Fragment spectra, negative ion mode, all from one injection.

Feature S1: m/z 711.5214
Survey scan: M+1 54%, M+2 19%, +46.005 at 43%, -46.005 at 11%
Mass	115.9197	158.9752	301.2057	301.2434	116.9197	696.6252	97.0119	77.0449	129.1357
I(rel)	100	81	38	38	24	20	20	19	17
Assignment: Best ion formula, uncertain: C44H71O7-. This scan alone may not settle the call. Some main peaks are unassigned, so the spectrum may be mixed. tR 629 s. Energy setting: 25.

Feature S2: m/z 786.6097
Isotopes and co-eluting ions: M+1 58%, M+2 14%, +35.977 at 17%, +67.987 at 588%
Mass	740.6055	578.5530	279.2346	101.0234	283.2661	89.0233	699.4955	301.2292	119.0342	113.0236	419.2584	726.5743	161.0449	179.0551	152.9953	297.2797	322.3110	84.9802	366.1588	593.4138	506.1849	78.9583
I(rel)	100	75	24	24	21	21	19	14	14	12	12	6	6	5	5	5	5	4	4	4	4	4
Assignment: Ion formula C44H84NO10-; adduct and structure open. tR 640 s. Energy setting: 25.

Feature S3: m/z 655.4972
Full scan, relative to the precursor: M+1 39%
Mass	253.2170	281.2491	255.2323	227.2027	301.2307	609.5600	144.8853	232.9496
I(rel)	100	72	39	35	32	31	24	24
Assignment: Tentative formulas, best first: C40H68N2O3P- (59% of fragment height). tR 650 s. Energy setting: 25.

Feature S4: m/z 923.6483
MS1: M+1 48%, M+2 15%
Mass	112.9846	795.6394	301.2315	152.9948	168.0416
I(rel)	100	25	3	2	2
ion	C2H2NaO4-	C46H88N2O6P-	-	-	-
Assignment: Best ion formula, uncertain: C49H93N2NaO10P-. This ion alone may not settle the call. tR 657 s. Energy setting: 25.

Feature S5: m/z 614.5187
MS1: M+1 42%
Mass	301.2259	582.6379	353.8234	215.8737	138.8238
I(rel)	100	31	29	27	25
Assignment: Reads as inorganic or metal-containing ion. tR 658 s. Energy setting: 25.

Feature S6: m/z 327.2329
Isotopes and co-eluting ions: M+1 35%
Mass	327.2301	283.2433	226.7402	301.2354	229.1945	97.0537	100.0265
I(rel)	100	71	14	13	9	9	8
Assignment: Tentative formulas, best first: C22H31O2- (34% of fragment height). If right, neutral C22H32O2, [M-H]-. Neutral losses: CO2 to 283.2433. tR 665 s. Energy setting: 25.

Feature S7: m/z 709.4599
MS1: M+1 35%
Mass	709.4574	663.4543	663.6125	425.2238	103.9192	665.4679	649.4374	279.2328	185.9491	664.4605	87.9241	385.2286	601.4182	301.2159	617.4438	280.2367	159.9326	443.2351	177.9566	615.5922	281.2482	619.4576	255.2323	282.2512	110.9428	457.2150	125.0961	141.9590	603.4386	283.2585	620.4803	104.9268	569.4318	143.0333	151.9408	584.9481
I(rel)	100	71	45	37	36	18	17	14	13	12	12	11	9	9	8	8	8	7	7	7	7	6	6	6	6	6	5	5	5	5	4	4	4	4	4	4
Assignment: Neutral losses: CO2 to 665.4679, CH2O2 to 663.4543, C2H4O2 to 649.4374. tR 666 s. Energy setting: 25.

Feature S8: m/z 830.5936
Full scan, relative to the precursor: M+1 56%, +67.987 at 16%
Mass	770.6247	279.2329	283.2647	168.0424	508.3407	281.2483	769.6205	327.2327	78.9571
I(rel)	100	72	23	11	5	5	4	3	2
ion	-	C18H31O2-	C18H35O2-	C4H11NO4P-	C25H51NO7P-	C18H33O2-	-	-	-
Assignment: Ion formula C45H85NO10P-; adduct and structure open. tR 667 s. Energy setting: 25.

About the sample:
Mass spectrometer: Thermo Q Exactive Plus Orbitrap
Preparation in this study: Liver lipids extracted by MTBE/methanol/water, dried under nitrogen; reversed-phase C18 UPLC; Q Exactive Plus, positive and negative ESI, MS1 200-1800, HCD MS2; LipidSearch identification.
Run type: pooled QC
Method: negative mode, reversed phase C18
Sample metadata: material: Liver; chromatography: Reversed phase; ACQUITY UPLC CSH C18 (100 x 2.1mm,1.7um)
Project: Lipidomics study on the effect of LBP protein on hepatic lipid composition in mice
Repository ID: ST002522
